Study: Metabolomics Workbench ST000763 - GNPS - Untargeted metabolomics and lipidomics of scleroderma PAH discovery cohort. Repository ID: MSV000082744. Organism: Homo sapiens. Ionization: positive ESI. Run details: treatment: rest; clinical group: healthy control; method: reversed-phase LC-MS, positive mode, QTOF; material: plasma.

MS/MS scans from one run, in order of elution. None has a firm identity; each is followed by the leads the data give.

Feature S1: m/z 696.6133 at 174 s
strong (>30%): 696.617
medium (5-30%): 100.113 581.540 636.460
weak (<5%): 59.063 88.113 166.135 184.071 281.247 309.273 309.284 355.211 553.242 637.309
Low-mass fragments fit 100.113 C6H14N+, 88.113 C5H14N+.

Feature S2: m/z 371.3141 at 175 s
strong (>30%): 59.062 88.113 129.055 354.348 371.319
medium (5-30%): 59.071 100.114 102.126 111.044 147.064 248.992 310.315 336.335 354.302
Low-mass fragments fit 88.113 C5H14N+.

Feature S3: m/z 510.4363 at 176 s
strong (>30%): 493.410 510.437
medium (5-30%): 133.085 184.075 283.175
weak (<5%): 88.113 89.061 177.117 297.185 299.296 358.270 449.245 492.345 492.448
Best ion formula, uncertain: C27H60NO7+. The call may need more than this one scan. (p = 0.58).
Possible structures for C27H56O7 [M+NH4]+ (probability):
  27% CCCCCCCCCCCCCCCOCCOCCOCCOCCOCCOCCO
  73% none of these
Peak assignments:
  510.437: C27H60NO7+ precursor
  493.410: C27H57O7+
  283.175: C12H27O7+

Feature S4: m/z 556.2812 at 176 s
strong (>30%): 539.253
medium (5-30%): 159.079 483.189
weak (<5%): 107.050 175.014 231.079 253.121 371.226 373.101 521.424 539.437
Precursor loses NH3 to 539.253. Ranked ion formulas (unconfirmed): C33H38N3O5+ (score 0.18, explains 72%); C31H37F3N3O3+ (score 0.14, explains 84%).

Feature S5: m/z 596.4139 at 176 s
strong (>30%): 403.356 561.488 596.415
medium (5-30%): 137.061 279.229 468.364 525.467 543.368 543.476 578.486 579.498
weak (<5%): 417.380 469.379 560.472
Ion C33H58NO8+, likely [M+NH4]+ of C33H54O8; structure open. Some main peaks are unassigned, so the spectrum may be mixed.

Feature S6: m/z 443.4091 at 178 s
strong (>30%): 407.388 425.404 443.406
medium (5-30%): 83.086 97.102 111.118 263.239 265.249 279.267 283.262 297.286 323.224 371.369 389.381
[M+H]+ of C27H54O4; a weak lead is 18,21-dihydroxyheptacosanoic acid, CCCCCCC(O)CCC(O)CCCCCCCCCCCCCCCCC(=O)O or something close to it. Class: Fatty Acyls. (p = 0.50).
Possible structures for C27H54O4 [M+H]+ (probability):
  21% 17,20-dihydroxyheptacosanoic acid, CCCCCCCC(O)CCC(O)CCCCCCCCCCCCCCCC(=O)O
  8% 10,13-dihydroxyheptacosanoic acid, CCCCCCCCCCCCCCC(O)CCC(O)CCCCCCCCC(=O)O
  7% 18,21-dihydroxyheptacosanoic acid, CCCCCCC(O)CCC(O)CCCCCCCCCCCCCCCCC(=O)O
  5% 16,19-dihydroxyheptacosanoic acid, CCCCCCCCC(O)CCC(O)CCCCCCCCCCCCCCC(=O)O
  59% none of these
Peak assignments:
  443.406: C27H55O4+ precursor
  407.388: C27H51O2+
  389.381: C27H49O+
  371.369: C27H47+
  283.262: C18H35O2+
  111.118: C8H15+
  97.102: C7H13+
  83.086: C6H11+

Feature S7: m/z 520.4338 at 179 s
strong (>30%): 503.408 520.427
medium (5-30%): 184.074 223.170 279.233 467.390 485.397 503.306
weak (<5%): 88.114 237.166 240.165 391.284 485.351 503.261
Precursor loses NH3 to 503.408, H2O + NH3 to 485.397. Ranked ion formulas (unconfirmed): C32H58NO4+ (score 0.88, explains 60%). If C32H58NO4+: main product ions: 503.408 C32H55O4+, 485.397 C32H53O3+, 467.390 C32H51O2+, 391.284 C24H39O4+, 279.233 C18H31O2+, 223.170 C14H23O2+.

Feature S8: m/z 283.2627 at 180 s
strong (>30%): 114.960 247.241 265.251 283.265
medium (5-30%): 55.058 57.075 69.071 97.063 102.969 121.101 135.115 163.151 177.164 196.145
Composition C18H35O2+; not identified further. This scan alone may not settle the call.

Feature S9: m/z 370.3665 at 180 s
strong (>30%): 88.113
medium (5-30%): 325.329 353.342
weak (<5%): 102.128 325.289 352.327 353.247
Composition C23H48NO2+; not identified further. This scan alone may not settle the call. (p = 0.96).
Peak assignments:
  353.342: C23H45O2+
  88.113: C5H14N+

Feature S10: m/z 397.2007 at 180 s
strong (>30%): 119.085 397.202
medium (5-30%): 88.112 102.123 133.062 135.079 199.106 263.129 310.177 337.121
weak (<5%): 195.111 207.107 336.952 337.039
Composition C24H29O5+; not identified further. This scan alone may not settle the call. (p = 0.96).
Peak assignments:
  397.202: C24H29O5+ precursor
  263.129: C15H19O4+
  119.085: C9H11+

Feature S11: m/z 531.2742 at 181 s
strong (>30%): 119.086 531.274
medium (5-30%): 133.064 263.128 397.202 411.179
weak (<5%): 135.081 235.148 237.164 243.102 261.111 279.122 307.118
Low-mass fragments fit 119.086 C9H11+. Ranked ion formulas (unconfirmed): C33H39O6+ (score 0.28, explains 98%).

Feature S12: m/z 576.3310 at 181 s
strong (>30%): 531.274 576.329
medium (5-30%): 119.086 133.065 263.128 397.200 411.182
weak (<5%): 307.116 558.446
Precursor loses C2H7N to 531.274. Low-mass fragments fit 119.086 C9H11+. Ranked ion formulas (unconfirmed): C35H46NO6+ (score 0.22, explains 85%).

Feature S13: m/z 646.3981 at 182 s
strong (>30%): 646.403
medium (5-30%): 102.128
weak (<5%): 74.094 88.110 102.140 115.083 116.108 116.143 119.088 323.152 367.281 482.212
Low-mass fragments fit 116.143 C7H18N+, 116.108 C6H14NO+, 102.128 C6H16N+.

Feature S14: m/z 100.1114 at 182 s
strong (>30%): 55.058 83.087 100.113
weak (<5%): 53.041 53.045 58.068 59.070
Composition C6H14N+; not identified further. This scan alone may not settle the call. (p = 0.95).
Peak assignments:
  100.113: C6H14N+ precursor
  83.087: C6H11+

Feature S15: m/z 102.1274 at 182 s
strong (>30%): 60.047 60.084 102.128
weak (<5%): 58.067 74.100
Best ion formula, uncertain: C6H16N+.

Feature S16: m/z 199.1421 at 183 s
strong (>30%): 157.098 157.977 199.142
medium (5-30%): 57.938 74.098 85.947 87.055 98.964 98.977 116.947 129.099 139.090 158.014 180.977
Low-mass fragments fit 87.055 C3H7N2O+.

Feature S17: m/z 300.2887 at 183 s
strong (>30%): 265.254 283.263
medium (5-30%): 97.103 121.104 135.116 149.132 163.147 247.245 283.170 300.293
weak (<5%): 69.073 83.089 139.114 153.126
Composition C18H38NO2+; not identified further. This scan alone may not settle the call. (p = 0.93).
Peak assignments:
  300.293: C18H38NO2+ precursor
  283.263: C18H35O2+
  265.254: C18H33O+
  149.132: C11H17+

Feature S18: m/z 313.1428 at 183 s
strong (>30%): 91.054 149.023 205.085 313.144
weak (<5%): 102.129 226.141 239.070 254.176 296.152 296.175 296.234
Likely Benzyl butyl phthalate, CCCCOC(=O)c1ccccc1C(=O)OCc1ccccc1 or a close isomer (C19H20O4, [M+H]+). Class: Benzene and substituted derivatives. (p = 0.81).
Possible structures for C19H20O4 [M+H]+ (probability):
  45% Benzyl butyl phthalate, CCCCOC(=O)c1ccccc1C(=O)OCc1ccccc1
  55% none of these
Peak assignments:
  313.144: C19H21O4+ precursor
  239.070: C15H11O3+
  205.085: C12H13O3+
  149.023: C8H5O3+
  91.054: C7H7+

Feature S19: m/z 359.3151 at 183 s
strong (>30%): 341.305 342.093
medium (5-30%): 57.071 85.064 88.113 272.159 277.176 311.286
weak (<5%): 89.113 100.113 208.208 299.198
Probably MG 18:0, C21H42O4, as [M+H]+.

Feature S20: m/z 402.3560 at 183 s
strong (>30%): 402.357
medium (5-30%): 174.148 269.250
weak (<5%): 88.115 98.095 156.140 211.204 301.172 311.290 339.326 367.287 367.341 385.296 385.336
Best ion formula, uncertain: C23H48NO4+. This scan alone may not settle the call.

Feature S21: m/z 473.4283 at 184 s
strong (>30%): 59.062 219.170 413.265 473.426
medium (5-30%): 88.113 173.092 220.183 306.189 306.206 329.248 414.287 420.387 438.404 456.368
Low-mass fragments fit 173.092 C7H13N2O3+, 88.113 C5H14N+.

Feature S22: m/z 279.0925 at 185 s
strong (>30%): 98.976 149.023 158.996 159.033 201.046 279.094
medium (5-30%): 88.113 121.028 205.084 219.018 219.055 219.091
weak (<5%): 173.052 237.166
Composition C18H16OP+; not identified further. Some main peaks are unassigned, so the spectrum may be mixed.

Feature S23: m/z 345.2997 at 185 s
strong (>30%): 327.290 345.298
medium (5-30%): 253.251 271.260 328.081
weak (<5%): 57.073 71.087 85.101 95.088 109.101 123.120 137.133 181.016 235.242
Tentatively the lipid MG 17:0 (C20H40O4, [M+H]+). (p = 0.62).
Peak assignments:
  345.298: C20H41O4+ precursor
  327.290: C20H39O3+
  253.251: C17H33O+

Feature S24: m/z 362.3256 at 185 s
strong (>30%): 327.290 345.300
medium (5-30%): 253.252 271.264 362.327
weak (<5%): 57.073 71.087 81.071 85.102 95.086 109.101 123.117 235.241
Probably MG 17:0, C20H40O4, as [M+NH4]+. (p = 0.83).
Peak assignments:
  362.327: C20H44NO4+ precursor
  345.300: C20H41O4+
  327.290: C20H39O3+
  271.264: C17H35O2+
  253.252: C17H33O+
  95.086: C7H11+

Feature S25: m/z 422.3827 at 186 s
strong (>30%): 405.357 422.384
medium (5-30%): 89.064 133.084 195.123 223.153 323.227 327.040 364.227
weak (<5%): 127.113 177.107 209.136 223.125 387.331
Best ion formula, uncertain: C23H52NO5+. This scan alone may not settle the call. (p = 0.71).
Possible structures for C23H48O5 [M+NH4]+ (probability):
  24% 2-[2-[2-(2-pentadecoxyethoxy)ethoxy]ethoxy]ethanol, CCCCCCCCCCCCCCCOCCOCCOCCOCCO
  76% none of these
Peak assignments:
  422.384: C23H52NO5+ precursor
  405.357: C23H49O5+
  223.153: C10H23O5+
  195.123: C8H19O5+

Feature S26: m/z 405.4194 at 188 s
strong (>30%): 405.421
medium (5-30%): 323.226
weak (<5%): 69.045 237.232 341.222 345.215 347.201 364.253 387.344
Best ion formula, uncertain: C27H53N2+.

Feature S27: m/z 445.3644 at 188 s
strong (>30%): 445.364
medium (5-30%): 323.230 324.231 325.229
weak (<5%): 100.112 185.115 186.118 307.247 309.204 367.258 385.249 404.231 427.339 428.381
Best ion formula, uncertain: C27H50NaO3+. This ion alone may not settle the call.

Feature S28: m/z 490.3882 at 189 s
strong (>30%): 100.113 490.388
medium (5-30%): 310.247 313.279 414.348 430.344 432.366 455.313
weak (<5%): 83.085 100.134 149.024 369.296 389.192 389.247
Ion C30H52NO4+, likely [M+H]+ of C30H51NO4; structure open. Class: Steroids and steroid derivatives. This scan alone may not settle the call. (p = 0.83).
Peak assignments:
  490.388: C30H52NO4+ precursor
  430.344: C28H46O3+•
  414.348: C28H46O2+•
  149.024: C8H5O3+
  100.113: C6H14N+
  83.085: C6H11+

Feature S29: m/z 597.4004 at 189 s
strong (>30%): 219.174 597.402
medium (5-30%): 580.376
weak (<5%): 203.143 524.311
Precursor loses NH3 to 580.376. Ranked ion formulas (unconfirmed): C34H53N4O5+ (score 0.38, explains 100%).
